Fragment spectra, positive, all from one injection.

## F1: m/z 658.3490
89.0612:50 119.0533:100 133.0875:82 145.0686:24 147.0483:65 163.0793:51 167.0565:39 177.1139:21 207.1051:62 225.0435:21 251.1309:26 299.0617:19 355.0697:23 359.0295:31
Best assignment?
Formula: undetermined. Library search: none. Retention time: 8.2 min.

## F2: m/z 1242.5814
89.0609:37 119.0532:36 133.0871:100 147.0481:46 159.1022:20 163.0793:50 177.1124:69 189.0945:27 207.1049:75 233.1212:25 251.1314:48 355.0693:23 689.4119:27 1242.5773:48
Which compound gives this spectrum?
Formula: undetermined. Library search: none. Retention time: 8.3 min.

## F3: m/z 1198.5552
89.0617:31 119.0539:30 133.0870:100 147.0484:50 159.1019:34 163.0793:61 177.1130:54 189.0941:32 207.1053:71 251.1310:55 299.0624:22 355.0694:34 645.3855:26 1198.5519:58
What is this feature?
Formula: undetermined. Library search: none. Retention time: 8.3 min.

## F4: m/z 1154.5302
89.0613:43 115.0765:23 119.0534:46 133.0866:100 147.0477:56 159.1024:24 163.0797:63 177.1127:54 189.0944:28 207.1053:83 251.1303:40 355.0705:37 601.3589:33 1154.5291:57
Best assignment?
Formula: undetermined. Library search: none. Retention time: 8.3 min.

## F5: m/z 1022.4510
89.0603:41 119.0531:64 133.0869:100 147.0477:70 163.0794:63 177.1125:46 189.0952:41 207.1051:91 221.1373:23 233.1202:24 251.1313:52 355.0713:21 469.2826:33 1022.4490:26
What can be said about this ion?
Low-mass fragments fit 89.0603 C4H9O2+. Formula: undetermined. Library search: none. Retention time: 8.4 min.

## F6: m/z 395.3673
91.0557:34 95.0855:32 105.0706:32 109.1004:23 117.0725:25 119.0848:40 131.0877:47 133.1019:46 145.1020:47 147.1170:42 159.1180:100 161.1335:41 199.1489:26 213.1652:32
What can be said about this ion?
Best ion formula, uncertain: C29H47+. Confidence 0.88. Retention time: 8.4 min.
Fragment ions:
m/z 213.1652 C16H21+ (loss of C13H26)
m/z 199.1489 C15H19+ (loss of C14H28)
m/z 161.1335 C12H17+
m/z 147.1170 C11H15+
m/z 145.1020 C11H13+
m/z 119.0848 C9H11+
m/z 109.1004 C8H13+
m/z 105.0706 C8H9+
m/z 95.0855 C7H11+
Chance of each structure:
Ikshusterol, CCC(CCC(C)C1CCC2C3C(O)C=C4CC(O)CCC4(C)C3CCC12C)C(C)C as [M+H-2H2O]+ (19%)
Stigmast-4-ene-3,6-diol, CCC(CCC(C)C1CCC2C3CC(O)C4=CC(O)CCC4(C)C3CCC12C)C(C)C as [M+H-2H2O]+ (4%)
CCC(CCC(C)C1CCC2C3C=CC4=CC=CCC4(C)C3CCC12C)C(C)C as [M+H]+ (4%)
something else (73%)

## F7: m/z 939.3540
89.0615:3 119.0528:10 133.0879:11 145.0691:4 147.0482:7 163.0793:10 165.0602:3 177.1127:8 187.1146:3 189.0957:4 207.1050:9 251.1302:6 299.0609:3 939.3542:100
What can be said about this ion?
Formula: undetermined. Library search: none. Retention time: 8.4 min.

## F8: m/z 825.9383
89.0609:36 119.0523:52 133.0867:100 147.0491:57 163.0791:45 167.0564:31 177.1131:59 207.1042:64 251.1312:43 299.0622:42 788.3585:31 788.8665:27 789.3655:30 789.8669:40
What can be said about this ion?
Formula: undetermined. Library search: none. Retention time: 8.6 min.

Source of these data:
Organism or sample type: Homo sapiens
Instrument: maXis
Side: Right
Extract: methanol 100%
Clinical group: transplant recipients, chronic illness
Time: lab visit
Material: hand skin swab
Treatment: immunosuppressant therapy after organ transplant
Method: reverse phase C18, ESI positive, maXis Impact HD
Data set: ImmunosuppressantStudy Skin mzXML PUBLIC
